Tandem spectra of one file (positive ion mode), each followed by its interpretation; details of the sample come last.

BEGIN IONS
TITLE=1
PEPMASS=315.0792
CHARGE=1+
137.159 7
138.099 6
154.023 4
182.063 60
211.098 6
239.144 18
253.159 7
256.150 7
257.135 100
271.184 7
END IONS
Ion formula probably C10H16N2NaO8+. A better scan would help confirm this. Much of the strong signal is not assigned to this ion. Observed at 4.0 min.

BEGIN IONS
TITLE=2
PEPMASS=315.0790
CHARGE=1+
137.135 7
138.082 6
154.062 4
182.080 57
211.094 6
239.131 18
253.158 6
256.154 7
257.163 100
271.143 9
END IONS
Ion formula probably C10H16N2NaO8+. A better scan would help confirm this. Much of the strong signal is not assigned to this ion. Observed at 3.8 min.

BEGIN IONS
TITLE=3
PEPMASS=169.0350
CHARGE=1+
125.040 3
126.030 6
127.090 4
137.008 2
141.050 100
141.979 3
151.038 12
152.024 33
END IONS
Composition C5H5N4O3+; not identified further. A better scan would help confirm this. Much of the strong signal is not assigned to this ion. Observed at 3.7 min.

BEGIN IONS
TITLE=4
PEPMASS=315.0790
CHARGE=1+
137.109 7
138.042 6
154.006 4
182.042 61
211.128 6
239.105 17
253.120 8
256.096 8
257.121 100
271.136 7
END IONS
Composition C10H16N2NaO8+; not identified further. A better scan would help confirm this. Much of the strong signal is not assigned to this ion. Observed at 3.8 min.

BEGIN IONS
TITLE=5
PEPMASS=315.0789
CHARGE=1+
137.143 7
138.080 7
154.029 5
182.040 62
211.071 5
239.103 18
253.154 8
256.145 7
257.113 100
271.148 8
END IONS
Composition C10H16N2NaO8+; not identified further. A better scan would help confirm this. Much of the strong signal is not assigned to this ion. Observed at 3.9 min.

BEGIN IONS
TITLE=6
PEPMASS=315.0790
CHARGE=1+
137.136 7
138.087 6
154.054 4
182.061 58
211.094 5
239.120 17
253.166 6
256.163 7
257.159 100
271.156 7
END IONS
Ion formula probably C10H16N2NaO8+. A better scan would help confirm this. Much of the strong signal is not assigned to this ion. Observed at 4.0 min.

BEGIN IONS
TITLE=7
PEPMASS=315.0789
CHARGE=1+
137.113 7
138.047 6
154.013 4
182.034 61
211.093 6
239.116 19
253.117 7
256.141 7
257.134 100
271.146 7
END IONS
Ion formula probably C10H16N2NaO8+. A better scan would help confirm this. Much of the strong signal is not assigned to this ion. Observed at 4.1 min.

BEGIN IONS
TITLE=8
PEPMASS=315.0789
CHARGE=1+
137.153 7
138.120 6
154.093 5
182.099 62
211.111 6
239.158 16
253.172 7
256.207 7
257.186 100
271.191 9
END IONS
Ion formula probably C10H16N2NaO8+. A better scan would help confirm this. Much of the strong signal is not assigned to this ion. Observed at 4.1 min.

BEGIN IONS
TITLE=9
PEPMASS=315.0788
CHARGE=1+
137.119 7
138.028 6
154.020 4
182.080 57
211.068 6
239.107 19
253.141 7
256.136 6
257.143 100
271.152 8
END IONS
Ion formula probably C10H16N2NaO8+. A better scan would help confirm this. Much of the strong signal is not assigned to this ion. Observed at 4.1 min.

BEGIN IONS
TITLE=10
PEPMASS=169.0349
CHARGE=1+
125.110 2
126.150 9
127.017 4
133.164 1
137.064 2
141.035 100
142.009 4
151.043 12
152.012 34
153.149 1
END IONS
Ion formula probably C5H5N4O3+. A better scan would help confirm this. Much of the strong signal is not assigned to this ion. Observed at 3.7 min.

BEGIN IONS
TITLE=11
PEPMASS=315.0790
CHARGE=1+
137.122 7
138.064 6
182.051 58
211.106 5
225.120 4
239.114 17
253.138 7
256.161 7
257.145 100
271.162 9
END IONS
Composition C10H16N2NaO8+; not identified further. A better scan would help confirm this. Much of the strong signal is not assigned to this ion. Observed at 3.8 min.

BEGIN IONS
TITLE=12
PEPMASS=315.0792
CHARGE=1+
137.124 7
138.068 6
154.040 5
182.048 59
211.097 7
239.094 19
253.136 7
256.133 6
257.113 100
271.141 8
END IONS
Ion formula probably C10H16N2NaO8+. A better scan would help confirm this. Much of the strong signal is not assigned to this ion. Observed at 3.7 min.

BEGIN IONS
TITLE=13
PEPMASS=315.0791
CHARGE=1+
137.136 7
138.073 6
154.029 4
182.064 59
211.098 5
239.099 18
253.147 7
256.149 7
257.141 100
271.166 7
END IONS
Ion formula probably C10H16N2NaO8+. A better scan would help confirm this. Much of the strong signal is not assigned to this ion. Observed at 3.7 min.

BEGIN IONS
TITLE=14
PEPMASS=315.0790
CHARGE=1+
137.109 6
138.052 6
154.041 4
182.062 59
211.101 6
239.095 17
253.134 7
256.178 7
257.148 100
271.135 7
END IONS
Ion formula probably C10H16N2NaO8+. A better scan would help confirm this. Much of the strong signal is not assigned to this ion. Observed at 4.0 min.

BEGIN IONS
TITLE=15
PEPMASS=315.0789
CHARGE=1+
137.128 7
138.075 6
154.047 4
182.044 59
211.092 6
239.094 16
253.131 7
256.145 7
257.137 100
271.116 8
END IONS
Ion formula probably C10H16N2NaO8+. A better scan would help confirm this. Much of the strong signal is not assigned to this ion. Observed at 4.0 min.

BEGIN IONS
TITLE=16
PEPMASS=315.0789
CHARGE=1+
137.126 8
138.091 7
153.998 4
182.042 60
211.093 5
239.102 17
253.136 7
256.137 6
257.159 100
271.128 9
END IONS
Composition C10H16N2NaO8+; not identified further. A better scan would help confirm this. Much of the strong signal is not assigned to this ion. Observed at 3.9 min.

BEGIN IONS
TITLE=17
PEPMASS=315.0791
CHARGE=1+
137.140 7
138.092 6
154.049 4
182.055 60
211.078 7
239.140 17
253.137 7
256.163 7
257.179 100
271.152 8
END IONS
Composition C10H16N2NaO8+; not identified further. A better scan would help confirm this. Much of the strong signal is not assigned to this ion. Observed at 3.7 min.

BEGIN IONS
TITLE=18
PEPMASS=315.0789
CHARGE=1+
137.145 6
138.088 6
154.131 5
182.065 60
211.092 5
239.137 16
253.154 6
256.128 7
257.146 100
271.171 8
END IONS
Composition C10H16N2NaO8+; not identified further. A better scan would help confirm this. Much of the strong signal is not assigned to this ion. Observed at 3.9 min.

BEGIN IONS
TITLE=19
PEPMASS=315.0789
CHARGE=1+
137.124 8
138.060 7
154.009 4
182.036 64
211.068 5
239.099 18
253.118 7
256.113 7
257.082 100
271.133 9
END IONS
Ion formula probably C10H16N2NaO8+. A better scan would help confirm this. Much of the strong signal is not assigned to this ion. Observed at 4.1 min.

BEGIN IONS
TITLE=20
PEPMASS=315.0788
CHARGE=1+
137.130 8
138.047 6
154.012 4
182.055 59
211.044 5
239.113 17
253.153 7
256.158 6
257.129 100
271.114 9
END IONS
Ion formula probably C10H16N2NaO8+. A better scan would help confirm this. Much of the strong signal is not assigned to this ion. Observed at 4.1 min.

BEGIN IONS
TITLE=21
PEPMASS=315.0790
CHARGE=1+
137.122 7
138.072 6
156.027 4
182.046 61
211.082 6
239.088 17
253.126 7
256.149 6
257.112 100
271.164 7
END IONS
Composition C10H16N2NaO8+; not identified further. A better scan would help confirm this. Much of the strong signal is not assigned to this ion. Observed at 3.7 min.

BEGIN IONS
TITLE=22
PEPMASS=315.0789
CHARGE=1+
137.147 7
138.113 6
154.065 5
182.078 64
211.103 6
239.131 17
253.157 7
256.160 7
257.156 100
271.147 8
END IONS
Ion formula probably C10H16N2NaO8+. A better scan would help confirm this. Much of the strong signal is not assigned to this ion. Observed at 4.0 min.

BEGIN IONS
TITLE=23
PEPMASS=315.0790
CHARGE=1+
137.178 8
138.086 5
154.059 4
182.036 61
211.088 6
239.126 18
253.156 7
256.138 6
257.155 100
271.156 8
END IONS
Composition C10H16N2NaO8+; not identified further. A better scan would help confirm this. Much of the strong signal is not assigned to this ion. Observed at 3.7 min.

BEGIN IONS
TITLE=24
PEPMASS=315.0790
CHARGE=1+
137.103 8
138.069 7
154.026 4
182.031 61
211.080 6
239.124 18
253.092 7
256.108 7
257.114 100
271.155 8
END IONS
Ion formula probably C10H16N2NaO8+. A better scan would help confirm this. Much of the strong signal is not assigned to this ion. Observed at 3.8 min.

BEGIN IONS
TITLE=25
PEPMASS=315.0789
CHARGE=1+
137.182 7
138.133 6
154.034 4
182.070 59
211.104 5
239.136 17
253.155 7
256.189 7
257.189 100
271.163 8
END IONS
Composition C10H16N2NaO8+; not identified further. A better scan would help confirm this. Much of the strong signal is not assigned to this ion. Observed at 3.9 min.

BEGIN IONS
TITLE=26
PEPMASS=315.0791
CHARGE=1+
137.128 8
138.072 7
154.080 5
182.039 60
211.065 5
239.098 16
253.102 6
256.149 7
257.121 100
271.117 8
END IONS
Ion formula probably C10H16N2NaO8+. A better scan would help confirm this. Much of the strong signal is not assigned to this ion. Observed at 3.9 min.

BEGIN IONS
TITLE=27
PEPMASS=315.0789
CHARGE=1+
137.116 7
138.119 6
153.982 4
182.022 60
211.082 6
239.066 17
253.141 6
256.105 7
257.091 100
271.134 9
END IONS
Ion formula probably C10H16N2NaO8+. A better scan would help confirm this. Much of the strong signal is not assigned to this ion. Observed at 4.0 min.

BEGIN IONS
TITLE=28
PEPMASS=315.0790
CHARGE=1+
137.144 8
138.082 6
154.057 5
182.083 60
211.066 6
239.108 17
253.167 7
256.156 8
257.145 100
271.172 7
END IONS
Composition C10H16N2NaO8+; not identified further. A better scan would help confirm this. Much of the strong signal is not assigned to this ion. Observed at 3.9 min.

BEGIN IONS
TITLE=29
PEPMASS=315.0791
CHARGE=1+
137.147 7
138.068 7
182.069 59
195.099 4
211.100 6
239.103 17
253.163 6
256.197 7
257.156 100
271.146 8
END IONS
Composition C10H16N2NaO8+; not identified further. A better scan would help confirm this. Much of the strong signal is not assigned to this ion. Observed at 4.0 min.

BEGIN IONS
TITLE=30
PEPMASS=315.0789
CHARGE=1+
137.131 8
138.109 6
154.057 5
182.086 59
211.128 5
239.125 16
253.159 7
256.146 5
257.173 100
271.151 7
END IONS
Ion formula probably C10H16N2NaO8+. A better scan would help confirm this. Much of the strong signal is not assigned to this ion. Observed at 3.8 min.

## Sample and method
Species: Homo sapiens
Mass spectrometer: LTQ Orbitrap Velos (Thermo Scientific)
Preparation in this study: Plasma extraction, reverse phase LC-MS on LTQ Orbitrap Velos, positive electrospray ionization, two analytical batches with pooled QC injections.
Material: maternal plasma
Project: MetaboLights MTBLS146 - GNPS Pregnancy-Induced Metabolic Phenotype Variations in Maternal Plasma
Keywords: Homo sapiens
